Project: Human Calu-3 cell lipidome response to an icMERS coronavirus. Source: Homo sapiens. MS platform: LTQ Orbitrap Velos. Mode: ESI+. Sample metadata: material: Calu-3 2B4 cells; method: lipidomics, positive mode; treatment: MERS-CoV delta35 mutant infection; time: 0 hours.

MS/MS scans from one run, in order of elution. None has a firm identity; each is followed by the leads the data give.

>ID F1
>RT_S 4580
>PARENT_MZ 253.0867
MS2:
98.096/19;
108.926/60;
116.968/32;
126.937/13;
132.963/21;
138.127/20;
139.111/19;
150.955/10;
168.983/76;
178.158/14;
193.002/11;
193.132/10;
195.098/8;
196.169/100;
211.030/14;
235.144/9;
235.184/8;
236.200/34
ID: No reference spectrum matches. Formula: undetermined.

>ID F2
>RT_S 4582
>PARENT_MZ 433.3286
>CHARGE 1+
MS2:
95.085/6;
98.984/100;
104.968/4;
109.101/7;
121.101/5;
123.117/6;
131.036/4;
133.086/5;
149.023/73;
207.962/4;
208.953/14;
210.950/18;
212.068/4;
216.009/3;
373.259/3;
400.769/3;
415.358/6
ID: Peaks explained: 149.023 C8H5O3+, 123.117 C9H15+, 121.101 C9H13+, 109.101 C8H13+, 95.085 C7H11+. Tentative composition C27H45O4+.

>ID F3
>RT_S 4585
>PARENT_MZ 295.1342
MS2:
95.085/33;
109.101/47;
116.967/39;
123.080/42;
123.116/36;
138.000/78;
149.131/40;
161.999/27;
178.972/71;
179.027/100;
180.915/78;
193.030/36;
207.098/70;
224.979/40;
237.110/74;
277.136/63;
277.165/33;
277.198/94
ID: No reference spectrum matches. Formula: undetermined. Fragments with one fitting formula: 149.131 C11H17+, 123.116 C9H15+, 123.080 C8H11O+, 109.101 C8H13+, 95.085 C7H11+.
